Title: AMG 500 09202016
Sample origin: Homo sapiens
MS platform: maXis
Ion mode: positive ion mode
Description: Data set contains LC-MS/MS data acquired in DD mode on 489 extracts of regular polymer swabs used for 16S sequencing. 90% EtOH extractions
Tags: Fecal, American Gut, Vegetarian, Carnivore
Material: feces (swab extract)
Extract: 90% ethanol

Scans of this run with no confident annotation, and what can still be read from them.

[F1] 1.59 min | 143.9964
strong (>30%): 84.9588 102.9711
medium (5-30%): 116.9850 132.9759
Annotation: Likely inorganic or metal-containing ion. (p = 0.65)

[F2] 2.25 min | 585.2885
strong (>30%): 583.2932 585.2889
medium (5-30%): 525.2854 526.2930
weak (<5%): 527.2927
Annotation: Tentative composition C24H50KO13+. This ion alone may not settle the call.

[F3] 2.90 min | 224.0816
strong (>30%): 179.0592 [C12H7N2+ (CH3NO lost)] 207.0558 [C13H7N2O+ (NH3 lost)]
medium (5-30%): 107.0490 [C7H7O+] 128.0492 [C9H6N+ (C4H4N2O lost)] 146.0639 153.0443 170.0613 180.0589 181.0732 198.0755
Annotation: Tentatively phenazine-1-carboxamide, NC(=O)c1cccc2nc3ccccc3nc12 (C13H9N3O, [M+H]+). This spectrum alone may not be enough to confirm it. (p = 0.68).
Ranked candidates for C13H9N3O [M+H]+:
  0.68 phenazine-1-carboxamide, NC(=O)c1cccc2nc3ccccc3nc12
  0.32 not listed

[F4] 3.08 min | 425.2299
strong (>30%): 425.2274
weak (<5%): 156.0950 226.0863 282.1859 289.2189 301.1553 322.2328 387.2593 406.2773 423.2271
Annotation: The ion is C24H34NaO5+. This ion alone may not settle the call.

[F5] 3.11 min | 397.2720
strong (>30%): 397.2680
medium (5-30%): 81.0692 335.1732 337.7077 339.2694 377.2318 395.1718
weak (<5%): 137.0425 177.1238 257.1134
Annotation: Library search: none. No confident formula. By mass alone: 81.0692 C6H9+.

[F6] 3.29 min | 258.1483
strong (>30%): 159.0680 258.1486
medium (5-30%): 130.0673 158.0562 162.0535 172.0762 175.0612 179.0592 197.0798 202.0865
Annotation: The ion is C16H20NO2+.

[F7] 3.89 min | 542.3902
strong (>30%): 199.1691 [C12H23O2+ from *CCOC(=O)CCCCCCCCC]
medium (5-30%): 89.0594 [C4H9O2+ from *CCOCCO] 133.0858 [C6H13O3+ from *CCOCCOCCO] 200.1722 525.3622 [C26H53O10+ (NH3 lost)] 542.3910 [C26H56NO10+ precursor]
weak (<5%): 177.1123 [C8H17O4+ from *CCOCCOCCOCCO] 243.1971 331.2506 526.3667
Annotation: [M+NH4]+ of C26H52O10, probably CCCCCCCCCC(=O)OCCOCCOCCOCCOCCOCCOCCOCCO. Likely class: Fatty Acyls. (p = 0.71).
Ranked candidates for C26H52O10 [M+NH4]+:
  0.71 CCCCCCCCCC(=O)OCCOCCOCCOCCOCCOCCOCCOCCO
  0.29 not listed

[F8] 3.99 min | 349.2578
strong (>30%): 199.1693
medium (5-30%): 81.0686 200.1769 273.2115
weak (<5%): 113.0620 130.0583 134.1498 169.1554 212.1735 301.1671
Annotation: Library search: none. Ranked ion formulas (unconfirmed): C18H37O6+ (score 0.21, explains 37%).

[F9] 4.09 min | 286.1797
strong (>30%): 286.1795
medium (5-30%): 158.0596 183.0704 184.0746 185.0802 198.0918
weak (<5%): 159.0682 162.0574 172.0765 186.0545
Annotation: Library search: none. No confident formula.

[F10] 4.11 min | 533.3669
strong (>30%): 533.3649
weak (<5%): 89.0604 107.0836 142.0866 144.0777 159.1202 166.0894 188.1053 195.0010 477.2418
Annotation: The ion is C26H54NaO9+. This ion alone may not settle the call.

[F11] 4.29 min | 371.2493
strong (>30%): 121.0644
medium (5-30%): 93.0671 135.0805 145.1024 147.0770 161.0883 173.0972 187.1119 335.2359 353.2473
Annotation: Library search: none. No confident formula. By mass alone: 135.0805 C9H11O+, 121.0644 C8H9O+.

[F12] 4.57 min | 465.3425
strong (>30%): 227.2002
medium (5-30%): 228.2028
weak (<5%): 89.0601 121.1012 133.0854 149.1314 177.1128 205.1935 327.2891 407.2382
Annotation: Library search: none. Ranked ion formulas (unconfirmed): C24H49O8+ (score 0.52, explains 46%). The first would be C24H48O8 as [M+H]+.

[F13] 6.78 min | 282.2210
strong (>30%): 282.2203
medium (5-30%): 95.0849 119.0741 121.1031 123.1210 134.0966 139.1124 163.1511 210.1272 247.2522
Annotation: Tentative composition C20H28N+.

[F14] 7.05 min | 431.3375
strong (>30%): 283.2634 [C18H35O2+]
medium (5-30%): 165.0906 [C10H13O2+] 284.2677
weak (<5%): 85.1024 123.1159 131.0670 177.0953 205.1235 285.2663 429.3788
Annotation: Tentative composition C24H47O6+. This scan alone may not settle the call. (p = 0.61).
Ranked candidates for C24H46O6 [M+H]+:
  0.33 2-[2-(2-octadecanoyloxyethoxy)ethoxy]acetic acid, CCCCCCCCCCCCCCCCCC(=O)OCCOCCOCC(=O)O
  0.07 Sorbitan stearate, CCCCCCCCCCCCCCCCCC(=O)OCC(O)C1OCC(O)C1O
  0.60 not listed

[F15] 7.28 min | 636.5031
strong (>30%): 171.1376 [C10H19O2+] 199.1689 [C12H23O2+] 227.2004 [C14H27O2+] 255.2310 [C16H31O2+] 636.5058 [C34H70NO9+ precursor]
medium (5-30%): 200.1721 228.2043 256.2340
weak (<5%): 172.1432 229.2040
Annotation: [M+NH4]+ of C34H66O9; a weak lead is CCCCCCCCCCCC(=O)OCCOCCOCCOCCOCCOCCOC(=O)CCCCCCCCC or something close to it. (p = 0.62).
Ranked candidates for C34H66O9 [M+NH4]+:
  0.62 CCCCCCCCCCCC(=O)OCCOCCOCCOCCOCCOCCOC(=O)CCCCCCCCC
  0.38 not listed
